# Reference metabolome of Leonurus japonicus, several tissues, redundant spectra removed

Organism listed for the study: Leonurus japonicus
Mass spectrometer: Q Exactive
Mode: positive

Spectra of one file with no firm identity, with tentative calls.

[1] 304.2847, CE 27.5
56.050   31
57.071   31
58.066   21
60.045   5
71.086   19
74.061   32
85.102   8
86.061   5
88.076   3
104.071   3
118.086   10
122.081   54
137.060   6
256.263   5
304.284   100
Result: Tentatively N,N-bis(2-hydroxyethyl)tridecan-1-amine oxide, CCCCCCCCCCCCC[N+]([O-])(CCO)CCO or a related isomer (C17H37NO3, [M+H]+). (p = 0.51).
Chance of each structure for C17H37NO3 [M+H]+: N,N-bis(2-hydroxyethyl)tridecan-1-amine oxide, CCCCCCCCCCCCC[N+]([O-])(CCO)CCO (51%) | CCCCCCCCCCCC(C)[N+]([O-])(CCO)CCO (in silico) (3%) | not listed (46%)
Annotated peaks: 304.284 C17H38NO3+ (precursor) | 256.263 C16H34NO+ (CH4O2 lost) | 122.081 C4H12NO3+ | 118.086 C5H12NO2+ | 104.071 C4H10NO2+ | 88.076 C4H10NO+ | 86.061 C4H8NO+ | 85.102 C6H13+ | 74.061 C3H8NO+ | 71.086 C5H11+ | 60.045 C2H6NO+ | 58.066 C3H8N+ | 57.071 C4H9+ | 56.050 C3H6N+

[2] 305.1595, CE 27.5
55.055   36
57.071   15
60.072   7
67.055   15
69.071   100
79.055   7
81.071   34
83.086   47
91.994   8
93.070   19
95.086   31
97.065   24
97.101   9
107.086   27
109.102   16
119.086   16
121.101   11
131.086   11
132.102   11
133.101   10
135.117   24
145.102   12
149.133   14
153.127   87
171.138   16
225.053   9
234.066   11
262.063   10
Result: Likely formula C14H24O7 ([M+H]+, ion C14H25O7+). (p = 0.72).
Annotated peaks: 171.138 C10H19O2+ | 153.127 C10H17O+ | 149.133 C11H17+ | 145.102 C11H13+ | 135.117 C10H15+ | 133.101 C10H13+ | 131.086 C10H11+ | 121.101 C9H13+ | 119.086 C9H11+ | 109.102 C8H13+ | 107.086 C8H11+ | 97.101 C7H13+ | 97.065 C6H9O+ | 95.086 C7H11+ | 93.070 C7H9+ | 83.086 C6H11+ | 81.071 C6H9+ | 79.055 C6H7+ | 69.071 C5H9+ | 67.055 C5H7+ | 57.071 C4H9+ | 55.055 C4H7+

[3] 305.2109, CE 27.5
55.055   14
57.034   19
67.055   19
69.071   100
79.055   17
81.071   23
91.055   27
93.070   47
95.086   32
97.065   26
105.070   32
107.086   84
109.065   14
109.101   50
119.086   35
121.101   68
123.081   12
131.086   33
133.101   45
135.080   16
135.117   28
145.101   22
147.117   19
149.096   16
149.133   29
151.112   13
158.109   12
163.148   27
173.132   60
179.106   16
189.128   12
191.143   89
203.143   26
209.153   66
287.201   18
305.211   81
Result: Neutral losses: H2O to 287.201. By mass alone: 173.132 C13H17+, 163.148 C12H19+, 151.112 C10H15O+, 149.133 C11H17+, 149.096 C10H13O+, 147.117 C11H15+, 145.101 C11H13+, 135.117 C10H15+, 135.080 C9H11O+, 133.101 C10H13+, 131.086 C10H11+, 123.081 C8H11O+, 121.101 C9H13+, 119.086 C9H11+, 109.101 C8H13+, 109.065 C7H9O+, 107.086 C8H11+, 105.070 C8H9+, 97.065 C6H9O+, 95.086 C7H11+, 93.070 C7H9+, 91.055 C7H7+, 81.071 C6H9+, 79.055 C6H7+.

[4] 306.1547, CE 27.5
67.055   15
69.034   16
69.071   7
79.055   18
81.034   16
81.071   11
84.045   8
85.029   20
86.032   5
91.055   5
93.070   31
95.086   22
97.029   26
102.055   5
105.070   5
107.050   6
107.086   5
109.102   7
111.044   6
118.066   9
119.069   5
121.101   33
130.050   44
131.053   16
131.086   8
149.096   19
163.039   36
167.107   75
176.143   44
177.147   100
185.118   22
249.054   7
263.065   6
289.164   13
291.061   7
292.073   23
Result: By mass alone: 131.086 C10H11+, 130.050 C5H8NO3+, 111.044 C6H7O2+, 109.102 C8H13+, 107.050 C7H7O+, 105.070 C8H9+, 102.055 C4H8NO2+, 97.029 C5H5O2+, 95.086 C7H11+, 93.070 C7H9+, 69.071 C5H9+.

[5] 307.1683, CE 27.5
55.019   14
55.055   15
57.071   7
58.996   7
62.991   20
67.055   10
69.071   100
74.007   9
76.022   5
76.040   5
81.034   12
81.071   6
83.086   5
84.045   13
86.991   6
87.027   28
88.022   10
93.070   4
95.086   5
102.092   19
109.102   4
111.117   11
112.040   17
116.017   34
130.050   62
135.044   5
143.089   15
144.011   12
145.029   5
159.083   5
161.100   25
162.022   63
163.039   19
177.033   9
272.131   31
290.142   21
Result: Likely formula C13H26N2O4S ([M+H]+, ion C13H27N2O4S+). Likely class: Carboxylic acids and derivatives. (p = 0.76).
Chance of each structure for C13H26N2O4S [M+H]+: CCCCCCC(O)CSCC(N)C(=O)NCC(=O)O (in silico) (12%) | not listed (88%)
Annotated peaks: 290.142 C13H24NO4S+ (NH3 lost) | 272.131 C13H22NO3S+ (H2O + NH3 lost) | 177.033 C5H9N2O3S+ | 163.039 C9H7O3+ | 162.022 C5H8NO3S+ | 161.100 C8H17OS+ | 159.083 C8H15OS+ | 145.029 C9H5O2+ | 144.011 C5H6NO2S+ | 143.089 C8H15S+ | 135.044 C8H7O2+ | 130.050 C5H8NO3+ | 116.017 C4H6NOS+ | 112.040 C5H6NO2+ | 111.117 C8H15+ | 109.102 C8H13+ | 102.092 C5H12NO+ | 95.086 C7H11+ | 93.070 C7H9+ | 88.022 C3H6NS+ | 87.027 C4H7S+ | 86.991 C3H3OS+ | 84.045 C4H6NO+ | 83.086 C6H11+ | 81.071 C6H9+ | 81.034 C5H5O+ | 76.040 C2H6NO2+ | 76.022 C2H6NS+ | 74.007 C2H4NS+ | 69.071 C5H9+ | 67.055 C5H7+ | 62.991 CH3OS+ | 58.996 C2H3S+ | 57.071 C4H9+ | 55.055 C4H7+ | 55.019 C3H3O+

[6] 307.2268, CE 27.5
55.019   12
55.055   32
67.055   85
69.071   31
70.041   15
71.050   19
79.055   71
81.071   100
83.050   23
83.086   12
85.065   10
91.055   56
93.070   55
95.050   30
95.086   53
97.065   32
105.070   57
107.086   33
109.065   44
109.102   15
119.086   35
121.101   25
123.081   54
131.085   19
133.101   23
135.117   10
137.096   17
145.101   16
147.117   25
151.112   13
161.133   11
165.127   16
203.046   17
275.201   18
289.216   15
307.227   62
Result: Likely formula C19H30O3 ([M+H]+, ion C19H31O3+). (p = 0.70).
Annotated peaks: 307.227 C19H31O3+ (precursor) | 289.216 C19H29O2+ (H2O lost) | 275.201 C18H27O2+ (CH4O lost) | 165.127 C11H17O+ | 161.133 C12H17+ | 151.112 C10H15O+ | 147.117 C11H15+ | 145.101 C11H13+ | 137.096 C9H13O+ | 135.117 C10H15+ | 133.101 C10H13+ | 131.085 C10H11+ | 123.081 C8H11O+ | 121.101 C9H13+ | 119.086 C9H11+ | 109.102 C8H13+ | 109.065 C7H9O+ | 107.086 C8H11+ | 105.070 C8H9+ | 97.065 C6H9O+ | 95.086 C7H11+ | 95.050 C6H7O+ | 93.070 C7H9+ | 91.055 C7H7+ | 85.065 C5H9O+ | 83.086 C6H11+ | 83.050 C5H7O+ | 81.071 C6H9+ | 79.055 C6H7+ | 71.050 C4H7O+ | 69.071 C5H9+ | 67.055 C5H7+ | 55.055 C4H7+ | 55.019 C3H3O+

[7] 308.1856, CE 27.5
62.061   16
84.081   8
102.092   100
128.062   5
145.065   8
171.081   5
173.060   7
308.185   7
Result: Likely formula C17H25NO4 ([M+H]+, ion C17H26NO4+). (p = 0.72).
Annotated peaks: 308.185 C17H26NO4+ (precursor) | 145.065 C10H9O+ | 102.092 C5H12NO+ | 84.081 C5H10N+ | 62.061 C2H8NO+

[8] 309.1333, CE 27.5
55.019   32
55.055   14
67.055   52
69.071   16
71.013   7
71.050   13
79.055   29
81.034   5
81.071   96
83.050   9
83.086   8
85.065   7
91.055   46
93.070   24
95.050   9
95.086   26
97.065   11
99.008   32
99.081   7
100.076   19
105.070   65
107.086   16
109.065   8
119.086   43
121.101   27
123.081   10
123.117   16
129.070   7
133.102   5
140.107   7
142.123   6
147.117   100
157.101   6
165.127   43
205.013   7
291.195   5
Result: Tentative composition C16H21O6+. The call may need more than this one scan. (p = 0.62).
Chance of each structure for C16H20O6 [M+H]+: 11-Hydroxycurvularin, CC1CCCC(O)CC(=O)c2c(O)cc(O)cc2CC(=O)O1 (37%) | Curvulone C, CC1CCCC(CC(=O)c2c(O)cc(O)cc2CC(=O)O)O1 (5%) | not listed (58%)
Annotated peaks: 165.127 C11H17O+ | 157.101 C12H13+ | 147.117 C11H15+ | 133.102 C10H13+ | 129.070 C10H9+ | 123.117 C9H15+ | 123.081 C8H11O+ | 121.101 C9H13+ | 119.086 C9H11+ | 109.065 C7H9O+ | 107.086 C8H11+ | 105.070 C8H9+ | 99.081 C6H11O+ | 99.008 C4H3O3+ | 97.065 C6H9O+ | 95.086 C7H11+ | 95.050 C6H7O+ | 93.070 C7H9+ | 91.055 C7H7+ | 85.065 C5H9O+ | 83.086 C6H11+ | 83.050 C5H7O+ | 81.071 C6H9+ | 81.034 C5H5O+ | 79.055 C6H7+ | 71.050 C4H7O+ | 71.013 C3H3O2+ | 69.071 C5H9+ | 67.055 C5H7+ | 55.055 C4H7+ | 55.019 C3H3O+

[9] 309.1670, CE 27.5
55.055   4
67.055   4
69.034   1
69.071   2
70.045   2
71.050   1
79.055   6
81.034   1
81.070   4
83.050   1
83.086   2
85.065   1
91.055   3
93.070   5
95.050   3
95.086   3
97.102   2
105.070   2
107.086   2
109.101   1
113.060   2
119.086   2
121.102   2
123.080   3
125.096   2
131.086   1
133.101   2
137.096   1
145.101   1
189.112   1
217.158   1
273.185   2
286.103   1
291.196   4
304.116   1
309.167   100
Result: Tentative composition C15H26NaO5+. (p = 0.59).
Annotated peaks: 309.167 C15H26NaO5+ (precursor) | 217.158 C15H21O+ (H5NaO4 lost) | 189.112 C9H17O4+ | 145.101 C11H13+ | 137.096 C9H13O+ | 133.101 C10H13+ | 131.086 C10H11+ | 125.096 C8H13O+ | 123.080 C8H11O+ | 121.102 C9H13+ | 119.086 C9H11+ | 113.060 C6H9O2+ | 109.101 C8H13+ | 107.086 C8H11+ | 105.070 C8H9+ | 97.102 C7H13+ | 95.086 C7H11+ | 95.050 C6H7O+ | 93.070 C7H9+ | 91.055 C7H7+ | 85.065 C5H9O+ | 83.086 C6H11+ | 83.050 C5H7O+ | 81.070 C6H9+ | 81.034 C5H5O+ | 79.055 C6H7+ | 71.050 C4H7O+ | 69.071 C5H9+ | 69.034 C4H5O+ | 67.055 C5H7+ | 55.055 C4H7+

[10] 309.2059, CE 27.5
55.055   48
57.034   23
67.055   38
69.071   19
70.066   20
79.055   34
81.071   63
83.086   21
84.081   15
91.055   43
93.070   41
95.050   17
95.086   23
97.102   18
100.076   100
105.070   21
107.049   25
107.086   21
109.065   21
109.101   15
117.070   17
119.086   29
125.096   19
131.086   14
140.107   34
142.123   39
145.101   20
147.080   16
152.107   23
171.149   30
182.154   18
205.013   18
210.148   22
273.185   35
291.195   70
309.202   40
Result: Neutral losses: H2O to 291.195, 2 H2O to 273.185. By mass alone: 171.149 C9H19N2O+, 145.101 C11H13+, 142.123 C8H16NO+, 131.086 C10H11+, 125.096 C8H13O+, 119.086 C9H11+, 117.070 C9H9+, 109.101 C8H13+, 109.065 C7H9O+, 107.086 C8H11+, 107.049 C7H7O+, 105.070 C8H9+, 100.076 C5H10NO+, 97.102 C7H13+, 95.086 C7H11+, 95.050 C6H7O+, 93.070 C7H9+, 91.055 C7H7+, 84.081 C5H10N+, 79.055 C6H7+.

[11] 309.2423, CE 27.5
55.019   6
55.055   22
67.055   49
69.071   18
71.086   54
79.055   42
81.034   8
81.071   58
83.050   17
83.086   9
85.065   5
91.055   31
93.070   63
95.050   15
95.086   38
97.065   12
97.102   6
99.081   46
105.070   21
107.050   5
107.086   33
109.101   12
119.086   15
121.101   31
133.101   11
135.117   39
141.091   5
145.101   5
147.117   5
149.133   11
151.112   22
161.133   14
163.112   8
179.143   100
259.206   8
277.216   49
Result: A weak lead: FA 18:3;O methyl ester, C19H32O3, [M+H]+. (p = 0.65).
Annotated peaks: 277.216 C18H29O2+ (CH4O lost) | 259.206 C18H27O+ (CH6O2 lost) | 179.143 C12H19O+ | 163.112 C11H15O+ | 161.133 C12H17+ | 151.112 C10H15O+ | 149.133 C11H17+ | 147.117 C11H15+ | 145.101 C11H13+ | 141.091 C8H13O2+ | 135.117 C10H15+ | 133.101 C10H13+ | 121.101 C9H13+ | 119.086 C9H11+ | 109.101 C8H13+ | 107.086 C8H11+ | 107.050 C7H7O+ | 105.070 C8H9+ | 99.081 C6H11O+ | 97.102 C7H13+ | 97.065 C6H9O+ | 95.086 C7H11+ | 95.050 C6H7O+ | 93.070 C7H9+ | 91.055 C7H7+ | 85.065 C5H9O+ | 83.086 C6H11+ | 83.050 C5H7O+ | 81.071 C6H9+ | 81.034 C5H5O+ | 79.055 C6H7+ | 71.086 C5H11+ | 69.071 C5H9+ | 67.055 C5H7+ | 55.055 C4H7+ | 55.019 C3H3O+

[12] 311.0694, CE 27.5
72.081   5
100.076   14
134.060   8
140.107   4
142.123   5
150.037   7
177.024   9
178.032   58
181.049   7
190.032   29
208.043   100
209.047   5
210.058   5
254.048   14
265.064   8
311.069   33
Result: Candidate ion formulas, none certain: C13H15N2O5S+ (87% of fragment height). Top candidate: [M+H]+ of C13H14N2O5S. Under C13H15N2O5S+: fragments: 265.064 C12H13N2O3S+, 254.048 C11H12NO4S+, 210.058 C10H12NO2S+, 208.043 C10H10NO2S+, 190.032 C10H8NOS+, 181.049 C9H9O4+, 178.032 C9H8NOS+, 150.037 C8H8NS+, 134.060 C8H8NO+, 100.076 C5H10NO+, 72.081 C4H10N+.

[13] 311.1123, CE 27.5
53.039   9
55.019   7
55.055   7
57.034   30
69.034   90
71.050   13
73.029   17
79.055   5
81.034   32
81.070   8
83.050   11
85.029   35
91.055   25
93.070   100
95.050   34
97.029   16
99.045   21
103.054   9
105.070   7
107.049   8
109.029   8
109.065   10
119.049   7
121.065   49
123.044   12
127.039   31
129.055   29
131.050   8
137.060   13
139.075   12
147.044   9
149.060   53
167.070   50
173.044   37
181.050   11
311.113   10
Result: Likely formula C15H18O7 ([M+H]+, ion C15H19O7+). (p = 0.76).
Annotated peaks: 311.113 C15H19O7+ (precursor) | 181.050 C9H9O4+ | 173.044 C7H9O5+ | 167.070 C9H11O3+ | 149.060 C9H9O2+ | 147.044 C9H7O2+ | 139.075 C8H11O2+ | 137.060 C8H9O2+ | 131.050 C9H7O+ | 129.055 C6H9O3+ | 127.039 C6H7O3+ | 123.044 C7H7O2+ | 121.065 C8H9O+ | 119.049 C8H7O+ | 109.065 C7H9O+ | 109.029 C6H5O2+ | 107.049 C7H7O+ | 105.070 C8H9+ | 103.054 C8H7+ | 99.045 C5H7O2+ | 97.029 C5H5O2+ | 95.050 C6H7O+ | 93.070 C7H9+ | 91.055 C7H7+ | 85.029 C4H5O2+ | 83.050 C5H7O+ | 81.070 C6H9+ | 81.034 C5H5O+ | 79.055 C6H7+ | 73.029 C3H5O2+ | 71.050 C4H7O+ | 69.034 C4H5O+ | 57.034 C3H5O+ | 55.055 C4H7+ | 55.019 C3H3O+ | 53.039 C4H5+

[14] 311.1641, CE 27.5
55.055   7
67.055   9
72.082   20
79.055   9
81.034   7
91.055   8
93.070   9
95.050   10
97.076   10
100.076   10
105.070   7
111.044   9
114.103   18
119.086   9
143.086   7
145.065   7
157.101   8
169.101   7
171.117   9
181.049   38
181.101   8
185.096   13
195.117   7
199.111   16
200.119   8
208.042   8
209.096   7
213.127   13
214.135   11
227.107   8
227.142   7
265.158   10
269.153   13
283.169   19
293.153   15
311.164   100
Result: Composition C20H23O3+; not identified further. (p = 0.95).
Annotated peaks: 311.164 C20H23O3+ (precursor) | 293.153 C20H21O2+ (H2O lost) | 283.169 C19H23O2+ (CO lost) | 269.153 C18H21O2+ (C2H2O lost) | 265.158 C19H21O+ (CH2O2 lost) | 227.107 C15H15O2+ (C5H8O lost) | 214.135 C15H18O+• | 213.127 C15H17O+ (C5H6O2 lost) | 209.096 C15H13O+ | 200.119 C14H16O+• | 199.111 C14H15O+ | 195.117 C15H15+ | 185.096 C13H13O+ | 181.101 C14H13+ | 171.117 C13H15+ | 169.101 C13H13+ | 157.101 C12H13+ | 145.065 C10H9O+ | 143.086 C11H11+ | 119.086 C9H11+ | 111.044 C6H7O2+ | 105.070 C8H9+ | 95.050 C6H7O+ | 93.070 C7H9+ | 91.055 C7H7+ | 81.034 C5H5O+ | 79.055 C6H7+ | 67.055 C5H7+ | 55.055 C4H7+

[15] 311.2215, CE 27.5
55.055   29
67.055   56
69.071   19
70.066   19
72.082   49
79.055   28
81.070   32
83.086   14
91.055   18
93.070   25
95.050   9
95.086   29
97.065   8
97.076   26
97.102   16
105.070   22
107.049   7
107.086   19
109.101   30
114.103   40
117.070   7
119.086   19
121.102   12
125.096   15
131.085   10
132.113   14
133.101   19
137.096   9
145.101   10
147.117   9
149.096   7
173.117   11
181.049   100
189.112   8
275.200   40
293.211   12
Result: Neutral losses: H2O to 293.211, 2 H2O to 275.200. By mass alone: 173.117 C9H17O3+, 149.096 C10H13O+, 147.117 C11H15+, 137.096 C9H13O+, 133.101 C10H13+, 132.113 C5H14N3O+, 125.096 C8H13O+, 121.102 C9H13+, 119.086 C9H11+, 114.103 C5H12N3+, 109.101 C8H13+, 107.086 C8H11+, 107.049 C7H7O+, 105.070 C8H9+, 97.102 C7H13+, 97.076 C5H9N2+, 97.065 C6H9O+, 95.086 C7H11+, 95.050 C6H7O+, 93.070 C7H9+, 91.055 C7H7+, 81.070 C6H9+, 79.055 C6H7+.

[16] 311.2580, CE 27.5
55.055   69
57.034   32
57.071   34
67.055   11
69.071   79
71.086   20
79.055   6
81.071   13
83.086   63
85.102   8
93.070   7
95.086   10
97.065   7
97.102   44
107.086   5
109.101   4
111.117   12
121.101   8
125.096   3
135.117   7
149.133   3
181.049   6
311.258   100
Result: A weak lead: MG 16:1, C19H36O4, [M+H-H2O]+. (p = 0.52).
Annotated peaks: 311.258 C19H35O3+ (precursor) | 149.133 C11H17+ | 135.117 C10H15+ | 125.096 C8H13O+ | 121.101 C9H13+ | 111.117 C8H15+ | 109.101 C8H13+ | 107.086 C8H11+ | 97.102 C7H13+ | 97.065 C6H9O+ | 95.086 C7H11+ | 93.070 C7H9+ | 85.102 C6H13+ | 83.086 C6H11+ | 81.071 C6H9+ | 79.055 C6H7+ | 71.086 C5H11+ | 69.071 C5H9+ | 67.055 C5H7+ | 57.071 C4H9+ | 57.034 C3H5O+ | 55.055 C4H7+
